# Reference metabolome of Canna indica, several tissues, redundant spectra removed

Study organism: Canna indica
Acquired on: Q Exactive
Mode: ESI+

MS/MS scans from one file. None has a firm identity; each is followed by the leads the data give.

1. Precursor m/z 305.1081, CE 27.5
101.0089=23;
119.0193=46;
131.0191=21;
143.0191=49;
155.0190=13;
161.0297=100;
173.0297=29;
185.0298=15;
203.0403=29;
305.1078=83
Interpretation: No confident match or formula.

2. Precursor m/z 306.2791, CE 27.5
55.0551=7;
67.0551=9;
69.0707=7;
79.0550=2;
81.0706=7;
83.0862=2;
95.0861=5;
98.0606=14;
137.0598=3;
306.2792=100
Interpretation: Likely formula C20H35NO ([M+H]+, ion C20H36NO+).
Candidates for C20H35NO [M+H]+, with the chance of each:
0.49 2-[(8Z,11Z)-heptadeca-8,11-dienyl]-4,5-dihydro-1,3-oxazole, CCCCCC=CCC=CCCCCCCCC1=NCCO1
0.51 other
Annotated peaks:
m/z 55.0551 C4H7+
m/z 67.0551 C5H7+
m/z 69.0707 C5H9+
m/z 79.0550 C6H7+
m/z 81.0706 C6H9+
m/z 83.0862 C6H11+
m/z 95.0861 C7H11+
m/z 98.0606 C5H8NO+
m/z 306.2792 C20H36NO+ precursor

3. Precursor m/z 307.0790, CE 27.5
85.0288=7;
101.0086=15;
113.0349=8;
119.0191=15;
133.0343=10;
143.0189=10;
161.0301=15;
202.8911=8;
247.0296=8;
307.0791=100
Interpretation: Small ions: 113.0349 C4H5N2O2+, 85.0288 C4H5O2+.

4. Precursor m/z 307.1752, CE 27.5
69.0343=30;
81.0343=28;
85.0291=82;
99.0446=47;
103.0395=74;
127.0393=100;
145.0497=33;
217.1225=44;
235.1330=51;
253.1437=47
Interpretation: Best ion formula, uncertain: C14H27O7+.
Annotated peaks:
m/z 69.0343 C4H5O+
m/z 81.0343 C5H5O+
m/z 85.0291 C4H5O2+
m/z 99.0446 C5H7O2+
m/z 103.0395 C4H7O3+
m/z 127.0393 C6H7O3+
m/z 145.0497 C6H9O4+
m/z 217.1225 C14H17O2+ (loss of H10O5)
m/z 235.1330 C14H19O3+ (loss of H8O4)
m/z 253.1437 C14H21O4+ (loss of 3 H2O)

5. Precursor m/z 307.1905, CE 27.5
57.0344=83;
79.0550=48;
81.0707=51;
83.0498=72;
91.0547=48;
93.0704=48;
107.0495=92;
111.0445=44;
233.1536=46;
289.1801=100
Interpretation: Tentatively the lipid FA 18:5;O2 (C18H26O4, [M+H]+).
Annotated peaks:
m/z 57.0344 C3H5O+
m/z 79.0550 C6H7+
m/z 81.0707 C6H9+
m/z 83.0498 C5H7O+
m/z 91.0547 C7H7+
m/z 93.0704 C7H9+
m/z 107.0495 C7H7O+
m/z 111.0445 C6H7O2+
m/z 233.1536 C15H21O2+ (loss of C3H6O2)
m/z 289.1801 C18H25O3+ (loss of H2O)

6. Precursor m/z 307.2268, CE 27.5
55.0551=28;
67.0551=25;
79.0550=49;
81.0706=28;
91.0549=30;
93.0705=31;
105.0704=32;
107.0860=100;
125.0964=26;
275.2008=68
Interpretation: Tentatively the lipid FA 18:4;O methyl ester (C19H30O3, [M+H]+).
Annotated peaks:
m/z 55.0551 C4H7+
m/z 67.0551 C5H7+
m/z 79.0550 C6H7+
m/z 81.0706 C6H9+
m/z 91.0549 C7H7+
m/z 93.0705 C7H9+
m/z 105.0704 C8H9+
m/z 107.0860 C8H11+
m/z 125.0964 C8H13O+
m/z 275.2008 C18H27O2+ (loss of CH4O)

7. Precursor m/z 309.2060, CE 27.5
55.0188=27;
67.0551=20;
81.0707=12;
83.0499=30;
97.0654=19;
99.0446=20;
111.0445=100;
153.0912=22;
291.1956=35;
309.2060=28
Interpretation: Tentatively the lipid FA 18:4;O2 (C18H28O4, [M+H]+).
Annotated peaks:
m/z 55.0188 C3H3O+
m/z 67.0551 C5H7+
m/z 81.0707 C6H9+
m/z 83.0499 C5H7O+
m/z 97.0654 C6H9O+
m/z 99.0446 C5H7O2+
m/z 111.0445 C6H7O2+
m/z 153.0912 C9H13O2+
m/z 291.1956 C18H27O3+ (loss of H2O)
m/z 309.2060 C18H29O4+ precursor

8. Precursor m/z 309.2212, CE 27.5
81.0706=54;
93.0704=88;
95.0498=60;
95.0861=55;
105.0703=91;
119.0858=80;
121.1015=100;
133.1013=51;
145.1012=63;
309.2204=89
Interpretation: Ranked ion formulas (unconfirmed): C22H29O+ (score 0.86, explains 88%). Assuming C22H29O+: fragment formulas: 145.1012 C11H13+, 133.1013 C10H13+, 121.1015 C9H13+, 119.0858 C9H11+, 105.0703 C8H9+, 95.0861 C7H11+, 95.0498 C6H7O+, 93.0704 C7H9+, 81.0706 C6H9+.

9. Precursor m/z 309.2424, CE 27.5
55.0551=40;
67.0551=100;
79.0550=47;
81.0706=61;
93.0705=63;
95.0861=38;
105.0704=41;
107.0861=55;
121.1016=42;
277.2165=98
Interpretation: Tentatively the lipid FA 18:3;O methyl ester (C19H32O3, [M+H]+).
Annotated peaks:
m/z 55.0551 C4H7+
m/z 67.0551 C5H7+
m/z 79.0550 C6H7+
m/z 81.0706 C6H9+
m/z 93.0705 C7H9+
m/z 95.0861 C7H11+
m/z 105.0704 C8H9+
m/z 107.0861 C8H11+
m/z 121.1016 C9H13+
m/z 277.2165 C18H29O2+ (loss of CH4O)

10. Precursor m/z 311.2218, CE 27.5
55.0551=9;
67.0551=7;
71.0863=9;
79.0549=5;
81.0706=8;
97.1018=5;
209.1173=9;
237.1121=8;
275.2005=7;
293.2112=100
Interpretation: Ion formula C18H31O4+; adduct and structure open.

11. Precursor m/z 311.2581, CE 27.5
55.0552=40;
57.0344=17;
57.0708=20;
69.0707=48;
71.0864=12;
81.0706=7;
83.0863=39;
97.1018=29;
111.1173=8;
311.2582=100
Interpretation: Tentatively the lipid MG 16:1 (C19H36O4, [M+H-H2O]+).
Annotated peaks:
m/z 55.0552 C4H7+
m/z 57.0344 C3H5O+
m/z 57.0708 C4H9+
m/z 69.0707 C5H9+
m/z 71.0864 C5H11+
m/z 81.0706 C6H9+
m/z 83.0863 C6H11+
m/z 97.1018 C7H13+
m/z 111.1173 C8H15+
m/z 311.2582 C19H35O3+ precursor

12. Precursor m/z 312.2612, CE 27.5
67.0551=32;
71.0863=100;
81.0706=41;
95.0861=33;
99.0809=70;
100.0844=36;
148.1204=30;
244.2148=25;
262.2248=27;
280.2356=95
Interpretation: Mass differences fit CH4O to 280.2356. Small ions: 99.0809 C6H11O+, 95.0861 C7H11+, 81.0706 C6H9+.

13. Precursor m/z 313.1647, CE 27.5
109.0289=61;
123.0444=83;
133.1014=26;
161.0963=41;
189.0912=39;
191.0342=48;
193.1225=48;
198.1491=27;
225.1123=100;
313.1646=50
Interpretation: Likely formula C16H24O6 ([M+H]+, ion C16H25O6+).
Annotated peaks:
m/z 109.0289 C6H5O2+
m/z 123.0444 C7H7O2+
m/z 133.1014 C10H13+
m/z 161.0963 C11H13O+
m/z 193.1225 C12H17O2+
m/z 225.1123 C12H17O4+ (loss of C4H8O2)
m/z 313.1646 C16H25O6+ precursor

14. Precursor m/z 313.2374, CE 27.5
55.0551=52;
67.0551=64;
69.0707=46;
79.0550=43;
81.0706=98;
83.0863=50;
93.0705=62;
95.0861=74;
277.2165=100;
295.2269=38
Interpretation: Tentatively the lipid FA 18:1;O3 (C18H34O5, [M+H-H2O]+).
Annotated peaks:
m/z 55.0551 C4H7+
m/z 67.0551 C5H7+
m/z 69.0707 C5H9+
m/z 79.0550 C6H7+
m/z 81.0706 C6H9+
m/z 83.0863 C6H11+
m/z 93.0705 C7H9+
m/z 95.0861 C7H11+
m/z 277.2165 C18H29O2+ (loss of 2 H2O)
m/z 295.2269 C18H31O3+ (loss of H2O)

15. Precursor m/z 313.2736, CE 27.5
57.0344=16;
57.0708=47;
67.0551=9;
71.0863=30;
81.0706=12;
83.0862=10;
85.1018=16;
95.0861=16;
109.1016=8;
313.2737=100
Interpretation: Probably MG 16:0, C19H38O4, as [M+H-H2O]+.
Annotated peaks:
m/z 57.0344 C3H5O+
m/z 57.0708 C4H9+
m/z 67.0551 C5H7+
m/z 71.0863 C5H11+
m/z 81.0706 C6H9+
m/z 83.0862 C6H11+
m/z 85.1018 C6H13+
m/z 95.0861 C7H11+
m/z 109.1016 C8H13+
m/z 313.2737 C19H37O3+ precursor

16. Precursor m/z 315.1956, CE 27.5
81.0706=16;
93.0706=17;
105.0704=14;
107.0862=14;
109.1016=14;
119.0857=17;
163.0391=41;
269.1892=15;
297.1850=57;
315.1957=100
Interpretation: Ion formula C20H27O3+; adduct and structure open.
Annotated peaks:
m/z 81.0706 C6H9+
m/z 93.0706 C7H9+
m/z 105.0704 C8H9+
m/z 107.0862 C8H11+
m/z 109.1016 C8H13+
m/z 119.0857 C9H11+
m/z 163.0391 C9H7O3+
m/z 315.1957 C20H27O3+ precursor

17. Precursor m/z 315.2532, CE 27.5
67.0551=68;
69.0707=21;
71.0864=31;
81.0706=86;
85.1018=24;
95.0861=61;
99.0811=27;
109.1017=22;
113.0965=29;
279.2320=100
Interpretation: Likely formula C18H34O4 ([M+H]+, ion C18H35O4+). Likely class: Fatty Acyls.
Annotated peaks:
m/z 67.0551 C5H7+
m/z 69.0707 C5H9+
m/z 71.0864 C5H11+
m/z 81.0706 C6H9+
m/z 85.1018 C6H13+
m/z 95.0861 C7H11+
m/z 99.0811 C6H11O+
m/z 109.1017 C8H13+
m/z 113.0965 C7H13O+
m/z 279.2320 C18H31O2+ (loss of 2 H2O)

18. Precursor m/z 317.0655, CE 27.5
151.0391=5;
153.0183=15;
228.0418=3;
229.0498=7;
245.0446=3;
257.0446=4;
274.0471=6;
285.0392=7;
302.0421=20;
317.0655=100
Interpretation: Ion formula C16H13O7+; adduct and structure open. Likely class: Flavonoids.
Annotated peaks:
m/z 151.0391 C8H7O3+
m/z 153.0183 C7H5O4+
m/z 228.0418 C13H8O4+•
m/z 229.0498 C13H9O4+ (loss of C3H4O3)
m/z 245.0446 C13H9O5+ (loss of C3H4O2)
m/z 257.0446 C14H9O5+ (loss of C2H4O2)
m/z 317.0655 C16H13O7+ precursor

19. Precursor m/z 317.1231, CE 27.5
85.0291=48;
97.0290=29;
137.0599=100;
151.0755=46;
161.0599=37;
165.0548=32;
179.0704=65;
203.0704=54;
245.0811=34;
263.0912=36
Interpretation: [M+H]+ of C14H20O8; a weak lead is Hydroxytyrosol 1-O-glucoside, OCC1OC(OCCc2ccc(O)c(O)c2)C(O)C(O)C1O or something close to it.
Candidates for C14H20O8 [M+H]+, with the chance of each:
0.11 Hydroxytyrosol 1-O-glucoside, OCC1OC(OCCc2ccc(O)c(O)c2)C(O)C(O)C1O
0.89 other
Annotated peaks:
m/z 85.0291 C4H5O2+
m/z 97.0290 C5H5O2+
m/z 137.0599 C8H9O2+
m/z 151.0755 C9H11O2+
m/z 161.0599 C10H9O2+
m/z 165.0548 C9H9O3+
m/z 179.0704 C10H11O3+
m/z 203.0704 C12H11O3+
m/z 245.0811 C14H13O4+ (loss of H8O4)

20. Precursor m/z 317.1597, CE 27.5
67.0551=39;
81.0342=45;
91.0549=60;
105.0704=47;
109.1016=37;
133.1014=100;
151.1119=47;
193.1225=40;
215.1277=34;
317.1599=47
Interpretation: Likely formula C15H24O7 ([M+H]+, ion C15H25O7+).
Annotated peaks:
m/z 67.0551 C5H7+
m/z 81.0342 C5H5O+
m/z 91.0549 C7H7+
m/z 105.0704 C8H9+
m/z 109.1016 C8H13+
m/z 133.1014 C10H13+
m/z 151.1119 C10H15O+
m/z 193.1225 C12H17O2+
m/z 215.1277 C11H19O4+
m/z 317.1599 C15H25O7+ precursor

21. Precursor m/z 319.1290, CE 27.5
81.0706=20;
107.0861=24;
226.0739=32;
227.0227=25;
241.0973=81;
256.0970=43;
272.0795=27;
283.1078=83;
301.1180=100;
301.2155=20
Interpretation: Best ion formula, uncertain: C16H19N2O5+.
Annotated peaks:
m/z 81.0706 C6H9+
m/z 107.0861 C8H11+
m/z 226.0739 C13H10N2O2+•
m/z 241.0973 C14H13N2O2+ (loss of C2H6O3)
m/z 256.0970 C15H14NO3+ (loss of CH5NO2)
m/z 272.0795 C14H12N2O4+•
m/z 283.1078 C16H15N2O3+ (loss of 2 H2O)

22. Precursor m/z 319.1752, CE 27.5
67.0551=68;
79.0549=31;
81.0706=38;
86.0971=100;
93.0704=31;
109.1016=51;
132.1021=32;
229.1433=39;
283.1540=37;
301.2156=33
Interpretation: Mass differences fit 2 H2O to 283.1540. Small ions: 132.1021 C6H14NO2+, 109.1016 C8H13+, 93.0704 C7H9+, 86.0971 C5H12N+, 81.0706 C6H9+, 79.0549 C6H7+.

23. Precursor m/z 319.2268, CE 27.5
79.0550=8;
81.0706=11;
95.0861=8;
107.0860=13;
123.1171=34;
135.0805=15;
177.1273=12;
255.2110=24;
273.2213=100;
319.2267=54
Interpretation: Likely formula C20H30O3 ([M+H]+, ion C20H31O3+). Likely class: Prenol lipids.
Candidates, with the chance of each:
0.12 Isosteviol, CC12CCC3C(CCC4C(C)(C(=O)O)CCCC34C)(CC1=O)C2 as [M+H]+
0.09 Steviol, C=C1CC23CCC4C(C)(C(=O)O)CCCC4(C)C2CCC1(O)C3 as [M+H]+
0.07 C=C1CCC2C(C)(C(=O)O)CCCC2(C)C1CCC(=CCO)CO as [M+H-H2O]+
0.05 CC(C)C1=CC2(O)CCC3C(C)(C)CCCC34C(=O)OC24CC1 as [M+H]+
0.67 other
Annotated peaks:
m/z 79.0550 C6H7+
m/z 81.0706 C6H9+
m/z 95.0861 C7H11+
m/z 107.0860 C8H11+
m/z 123.1171 C9H15+
m/z 135.0805 C9H11O+
m/z 177.1273 C12H17O+
m/z 255.2110 C19H27+ (loss of CH2O2 + H2O)
m/z 273.2213 C19H29O+ (loss of CH2O2)
m/z 319.2267 C20H31O3+ precursor

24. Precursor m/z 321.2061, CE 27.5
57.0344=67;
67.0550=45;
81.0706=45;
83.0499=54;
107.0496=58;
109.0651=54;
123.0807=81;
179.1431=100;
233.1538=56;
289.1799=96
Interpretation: Tentatively the lipid FA 18:5;O2 methyl ester (C19H28O4, [M+H]+).
Annotated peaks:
m/z 57.0344 C3H5O+
m/z 67.0550 C5H7+
m/z 81.0706 C6H9+
m/z 83.0499 C5H7O+
m/z 107.0496 C7H7O+
m/z 109.0651 C7H9O+
m/z 123.0807 C8H11O+
m/z 179.1431 C12H19O+
m/z 233.1538 C15H21O2+ (loss of C4H8O2)
m/z 289.1799 C18H25O3+ (loss of CH4O)

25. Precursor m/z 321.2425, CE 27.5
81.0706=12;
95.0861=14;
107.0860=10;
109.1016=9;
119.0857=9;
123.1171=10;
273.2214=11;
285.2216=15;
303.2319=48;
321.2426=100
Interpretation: Ion formula C20H33O3+; adduct and structure open.
Annotated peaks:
m/z 81.0706 C6H9+
m/z 95.0861 C7H11+
m/z 107.0860 C8H11+
m/z 109.1016 C8H13+
m/z 119.0857 C9H11+
m/z 123.1171 C9H15+
m/z 273.2214 C19H29O+ (loss of CH4O2)
m/z 285.2216 C20H29O+ (loss of 2 H2O)
m/z 321.2426 C20H33O3+ precursor

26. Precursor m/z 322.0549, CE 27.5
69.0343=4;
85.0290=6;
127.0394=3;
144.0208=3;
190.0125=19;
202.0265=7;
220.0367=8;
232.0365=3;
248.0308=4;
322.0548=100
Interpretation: Mass differences fit C5H8O4 to 190.0125. Small ions: 127.0394 C6H7O3+, 85.0290 C4H5O2+, 69.0343 C4H5O+. Ranked ion formulas (unconfirmed): C15H13FNO4S+ (score 0.09, explains 80%).

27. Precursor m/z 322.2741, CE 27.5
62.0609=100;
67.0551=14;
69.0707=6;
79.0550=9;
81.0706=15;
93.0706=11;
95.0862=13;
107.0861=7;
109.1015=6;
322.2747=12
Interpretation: Tentatively the lipid NAE 18:3 (C20H35NO2, [M+H]+).
Annotated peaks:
m/z 62.0609 C2H8NO+
m/z 67.0551 C5H7+
m/z 69.0707 C5H9+
m/z 79.0550 C6H7+
m/z 81.0706 C6H9+
m/z 93.0706 C7H9+
m/z 95.0862 C7H11+
m/z 107.0861 C8H11+
m/z 109.1015 C8H13+
m/z 322.2747 C20H36NO2+ precursor

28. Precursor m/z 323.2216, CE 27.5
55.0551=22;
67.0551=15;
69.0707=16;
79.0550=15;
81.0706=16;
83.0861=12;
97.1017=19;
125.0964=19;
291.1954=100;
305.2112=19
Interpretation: Ion formula C19H31O4+; adduct and structure open.
Annotated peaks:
m/z 55.0551 C4H7+
m/z 67.0551 C5H7+
m/z 69.0707 C5H9+
m/z 79.0550 C6H7+
m/z 81.0706 C6H9+
m/z 83.0861 C6H11+
m/z 97.1017 C7H13+
m/z 125.0964 C8H13O+
m/z 305.2112 C19H29O3+ (loss of H2O)

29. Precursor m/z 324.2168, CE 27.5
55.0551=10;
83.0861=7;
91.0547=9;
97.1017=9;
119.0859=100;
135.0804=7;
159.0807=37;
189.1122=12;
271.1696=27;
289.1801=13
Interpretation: Tentatively the lipid FA 18:5;O2 (C18H26O4, [M+NH4]+).
Annotated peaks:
m/z 55.0551 C4H7+
m/z 83.0861 C6H11+
m/z 91.0547 C7H7+
m/z 97.1017 C7H13+
m/z 119.0859 C9H11+
m/z 135.0804 C9H11O+
m/z 159.0807 C11H11O+
m/z 189.1122 C9H17O4+
m/z 271.1696 C18H23O2+ (loss of 2 H2O + NH3)
m/z 289.1801 C18H25O3+ (loss of H2O + NH3)

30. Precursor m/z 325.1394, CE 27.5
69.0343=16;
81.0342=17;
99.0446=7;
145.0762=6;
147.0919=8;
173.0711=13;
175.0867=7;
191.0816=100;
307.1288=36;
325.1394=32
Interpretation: [M+H]+ of C15H20N2O6, probably Quinoxalinedione + 2Methyl +, Cc1cc2[nH]c(=O)c(=O)n(CC(O)C(O)C(O)CO)c2cc1C.
Candidates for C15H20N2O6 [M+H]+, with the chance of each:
0.84 Quinoxalinedione + 2Methyl +, Cc1cc2[nH]c(=O)c(=O)n(CC(O)C(O)C(O)CO)c2cc1C
0.16 other
Annotated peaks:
m/z 69.0343 C4H5O+
m/z 81.0342 C5H5O+
m/z 99.0446 C5H7O2+
m/z 145.0762 C9H9N2+
m/z 147.0919 C9H11N2+
m/z 173.0711 C10H9N2O+
m/z 175.0867 C10H11N2O+
m/z 191.0816 C10H11N2O2+ (piece *n1c(=O)c(=O)[nH]c2cc(C)c(C)cc21)
m/z 325.1394 C15H21N2O6+ precursor

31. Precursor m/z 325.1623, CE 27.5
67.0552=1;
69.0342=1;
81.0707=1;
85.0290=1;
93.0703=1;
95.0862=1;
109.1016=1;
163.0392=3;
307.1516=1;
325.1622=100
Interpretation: Best ion formula, uncertain: C15H26NaO6+.
Annotated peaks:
m/z 67.0552 C5H7+
m/z 69.0342 C4H5O+
m/z 81.0707 C6H9+
m/z 85.0290 C4H5O2+
m/z 93.0703 C7H9+
m/z 95.0862 C7H11+
m/z 109.1016 C8H13+
m/z 163.0392 C9H7O3+
m/z 325.1622 C15H26NaO6+ precursor

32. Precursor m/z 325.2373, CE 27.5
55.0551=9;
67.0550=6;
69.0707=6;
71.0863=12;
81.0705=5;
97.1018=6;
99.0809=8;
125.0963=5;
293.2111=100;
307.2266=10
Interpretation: Ion formula C19H33O4+; adduct and structure open.

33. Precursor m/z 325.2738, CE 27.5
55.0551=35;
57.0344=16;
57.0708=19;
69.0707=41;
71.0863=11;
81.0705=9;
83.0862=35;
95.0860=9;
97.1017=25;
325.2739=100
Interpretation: Tentatively the lipid MG 17:1 (C20H38O4, [M+H-H2O]+).
Annotated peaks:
m/z 55.0551 C4H7+
m/z 57.0344 C3H5O+
m/z 57.0708 C4H9+
m/z 69.0707 C5H9+
m/z 71.0863 C5H11+
m/z 81.0705 C6H9+
m/z 83.0862 C6H11+
m/z 95.0860 C7H11+
m/z 97.1017 C7H13+
m/z 325.2739 C20H37O3+ precursor

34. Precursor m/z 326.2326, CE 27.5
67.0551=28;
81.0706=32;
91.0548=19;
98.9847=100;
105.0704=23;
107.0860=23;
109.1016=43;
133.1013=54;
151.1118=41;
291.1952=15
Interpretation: Likely formula C18H28O4 ([M+NH4]+, ion C18H32NO4+).
Annotated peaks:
m/z 67.0551 C5H7+
m/z 81.0706 C6H9+
m/z 91.0548 C7H7+
m/z 105.0704 C8H9+
m/z 107.0860 C8H11+
m/z 109.1016 C8H13+
m/z 133.1013 C10H13+
m/z 151.1118 C10H15O+
